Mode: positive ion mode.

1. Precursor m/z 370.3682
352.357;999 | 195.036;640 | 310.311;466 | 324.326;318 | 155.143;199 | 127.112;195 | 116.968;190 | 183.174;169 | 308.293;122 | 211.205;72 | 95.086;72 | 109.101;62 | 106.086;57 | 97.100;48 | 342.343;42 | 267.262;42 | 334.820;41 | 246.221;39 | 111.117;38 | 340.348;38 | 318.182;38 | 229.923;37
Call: Fragment formulas: 352.357 C23H46NO+, 324.326 C21H42NO+, 310.311 C20H40NO+. Ion formula probably C23H48NO2+. Confidence 0.68. Retention time: 24.7 min.

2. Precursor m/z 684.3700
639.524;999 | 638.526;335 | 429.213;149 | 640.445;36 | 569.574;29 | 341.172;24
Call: Likely siloxane background ion. This scan alone may not settle the call. Confidence 0.93. Retention time: 24.2 min.

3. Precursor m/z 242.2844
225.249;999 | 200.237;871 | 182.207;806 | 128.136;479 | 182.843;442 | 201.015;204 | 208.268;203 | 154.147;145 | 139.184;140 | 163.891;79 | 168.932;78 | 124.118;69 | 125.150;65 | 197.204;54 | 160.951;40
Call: Ion formula C16H36N+; adduct and structure open. Some main peaks are unassigned, so the spectrum may be mixed. Retention time: 24.5 min.

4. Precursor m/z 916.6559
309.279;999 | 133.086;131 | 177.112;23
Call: [M+NH4]+ of C46H90O16; probably CCCCCCCCC=CCCCCCCCC(=O)OCCOCCOCCOCCOCCOCCOCCOCCOCCOCCOCCOCCOCCOCCO or a near isomer. This scan alone may not settle the call. Confidence 0.70. Retention time: 23.9 min.
Chance of each structure for C46H90O16 [M+NH4]+: CCCCCCCCC=CCCCCCCCC(=O)OCCOCCOCCOCCOCCOCCOCCOCCOCCOCCOCCOCCOCCOCCO: 70%; other: 30%

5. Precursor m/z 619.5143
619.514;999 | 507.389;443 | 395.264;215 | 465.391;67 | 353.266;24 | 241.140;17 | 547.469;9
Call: Likely inorganic or metal-containing ion. This scan alone may not settle the call. Confidence 0.78. Retention time: 23.5 min.

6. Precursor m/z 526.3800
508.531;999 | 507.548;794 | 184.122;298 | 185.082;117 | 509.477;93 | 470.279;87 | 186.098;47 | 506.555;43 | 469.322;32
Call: Ion formula probably C26H55NO7P+. The selected precursor is its M+2 isotope peak. Retention time: 24.6 min.

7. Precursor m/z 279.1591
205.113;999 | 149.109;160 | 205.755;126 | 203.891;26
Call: Ion formula C16H23O4+; adduct and structure open. This scan alone may not settle the call. Some main peaks are unassigned, so the spectrum may be mixed. Retention time: 23.6 min.

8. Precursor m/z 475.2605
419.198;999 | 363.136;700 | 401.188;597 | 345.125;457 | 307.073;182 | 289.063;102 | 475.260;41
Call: Formula candidates: C27H40O5P+ (score 0.49, explains 100%); C26H39N2O4S+ (score 0.13, explains 100%); C29H35N2O4+ (score 0.10, explains 100%). Losses from the precursor: C4H8 to 419.198. Retention time: 24.4 min.

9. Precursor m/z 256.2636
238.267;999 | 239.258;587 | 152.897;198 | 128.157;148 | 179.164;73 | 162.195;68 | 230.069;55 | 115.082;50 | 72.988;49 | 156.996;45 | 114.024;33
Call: Ion formula probably C16H34NO+. This scan alone may not settle the call. Some main peaks are unassigned, so the spectrum may be mixed. Retention time: 24.5 min.

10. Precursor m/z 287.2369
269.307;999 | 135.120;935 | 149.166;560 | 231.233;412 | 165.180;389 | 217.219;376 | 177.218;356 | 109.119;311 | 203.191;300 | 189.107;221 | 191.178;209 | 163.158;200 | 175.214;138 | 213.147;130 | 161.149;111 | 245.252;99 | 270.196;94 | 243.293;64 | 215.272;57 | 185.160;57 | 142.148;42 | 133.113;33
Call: Ion formula C20H31O+; adduct and structure open. This scan alone may not settle the call. Some main peaks are unassigned, so the spectrum may be mixed. Retention time: 23.7 min.

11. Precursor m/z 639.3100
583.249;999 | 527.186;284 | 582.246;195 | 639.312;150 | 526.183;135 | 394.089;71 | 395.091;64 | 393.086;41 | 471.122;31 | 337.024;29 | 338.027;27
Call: Losses from the precursor: C4H8 to 583.249. Retention time: 24.2 min.

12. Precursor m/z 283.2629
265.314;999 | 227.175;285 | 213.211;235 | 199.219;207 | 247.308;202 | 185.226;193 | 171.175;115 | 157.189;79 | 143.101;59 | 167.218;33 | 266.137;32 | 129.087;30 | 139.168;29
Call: Ion formula probably C18H35O2+. Some main peaks are unassigned, so the spectrum may be mixed. Retention time: 24.3 min.

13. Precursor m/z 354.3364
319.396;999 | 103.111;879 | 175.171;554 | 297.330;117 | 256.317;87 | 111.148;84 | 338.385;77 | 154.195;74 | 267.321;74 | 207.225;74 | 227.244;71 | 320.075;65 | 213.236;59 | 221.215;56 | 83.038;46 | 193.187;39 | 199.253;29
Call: Ion formula probably C22H44NO2+. This scan alone may not settle the call. Some main peaks are unassigned, so the spectrum may be mixed. Retention time: 23.7 min.

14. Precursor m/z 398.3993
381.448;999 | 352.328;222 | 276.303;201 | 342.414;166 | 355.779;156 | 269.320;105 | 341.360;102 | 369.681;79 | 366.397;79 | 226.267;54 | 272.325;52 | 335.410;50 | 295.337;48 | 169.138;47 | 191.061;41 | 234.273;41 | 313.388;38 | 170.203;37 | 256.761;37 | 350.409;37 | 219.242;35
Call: Ion formula probably C25H52NO2+. This scan alone may not settle the call. Some main peaks are unassigned, so the spectrum may be mixed. Retention time: 24.7 min.

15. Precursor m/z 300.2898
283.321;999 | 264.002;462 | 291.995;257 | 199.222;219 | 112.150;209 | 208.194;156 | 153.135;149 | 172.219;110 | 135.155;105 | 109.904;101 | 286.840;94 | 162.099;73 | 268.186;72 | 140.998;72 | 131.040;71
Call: Ion formula C18H38NO2+; adduct and structure open. Some main peaks are unassigned, so the spectrum may be mixed. Retention time: 24.4 min.

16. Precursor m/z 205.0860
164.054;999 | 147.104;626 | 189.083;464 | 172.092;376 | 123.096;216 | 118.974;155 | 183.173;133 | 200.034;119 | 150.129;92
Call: Ion formula C12H13O3+; adduct and structure open. This scan alone may not settle the call. Some main peaks are unassigned, so the spectrum may be mixed. Retention time: 24.5 min.

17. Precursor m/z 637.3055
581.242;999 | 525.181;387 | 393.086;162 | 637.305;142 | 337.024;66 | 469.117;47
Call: Ion formula probably C33H51O8P2+. Another ion of the same compound would help confirm this. Confidence 0.62. Retention time: 23.8 min.

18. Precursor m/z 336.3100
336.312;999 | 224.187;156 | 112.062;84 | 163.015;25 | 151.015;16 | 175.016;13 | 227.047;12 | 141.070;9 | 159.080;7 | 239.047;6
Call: [M+H]+ of C19H37N5; best candidate, uncertain: CC(C)(C)CC(C)(C)Nc1ncnc(NC(C)(C)CC(C)(C)C)n1. Confidence 0.66. Retention time: 24.2 min.
Chance of each structure for C19H37N5 [M+H]+: CC(C)(C)CC(C)(C)Nc1ncnc(NC(C)(C)CC(C)(C)C)n1: 66%; 2-N,4-N-bis(2-ethylhexyl)-1,3,5-triazine-2,4-diamine, CCCCC(CC)CNc1ncnc(NCC(CC)CCCC)n1: 6%; CCC(C)(C)C(C)(C)Nc1ncnc(NC(C)(C)C(C)(C)CC)n1: 5%; other: 23%

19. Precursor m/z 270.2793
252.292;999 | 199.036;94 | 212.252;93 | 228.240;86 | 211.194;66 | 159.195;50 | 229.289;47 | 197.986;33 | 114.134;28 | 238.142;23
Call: Ion formula probably C17H36NO+. This scan alone may not settle the call. Some main peaks are unassigned, so the spectrum may be mixed. Retention time: 24.6 min.

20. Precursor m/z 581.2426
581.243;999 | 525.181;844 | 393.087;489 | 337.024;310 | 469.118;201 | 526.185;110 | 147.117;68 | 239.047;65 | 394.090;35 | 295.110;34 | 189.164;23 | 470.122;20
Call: Losses from the precursor: C4H8 to 525.181. Fragments with one fitting formula: 147.117 C11H15+. Retention time: 23.8 min.

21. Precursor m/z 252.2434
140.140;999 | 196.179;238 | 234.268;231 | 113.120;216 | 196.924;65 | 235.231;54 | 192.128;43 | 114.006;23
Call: Ion formula C15H30N3+; adduct and structure open. This scan alone may not settle the call. Some main peaks are unassigned, so the spectrum may be mixed. Retention time: 24.8 min.

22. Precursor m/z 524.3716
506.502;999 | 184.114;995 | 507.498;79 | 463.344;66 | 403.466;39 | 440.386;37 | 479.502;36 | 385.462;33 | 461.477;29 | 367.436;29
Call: Ion formula probably C26H55NO7P+. This scan alone may not settle the call. Some main peaks are unassigned, so the spectrum may be mixed. Retention time: 23.7 min.

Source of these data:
Source: Homo sapiens
MS platform: LTQ Orbitrap Velos
Preparation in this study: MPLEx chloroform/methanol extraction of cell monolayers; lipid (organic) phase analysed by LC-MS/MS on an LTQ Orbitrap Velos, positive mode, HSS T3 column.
Material: primary human airway epithelial cells
Method: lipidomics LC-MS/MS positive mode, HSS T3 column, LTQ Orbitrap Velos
Treatment: mock infection
Time: 48 h
Study: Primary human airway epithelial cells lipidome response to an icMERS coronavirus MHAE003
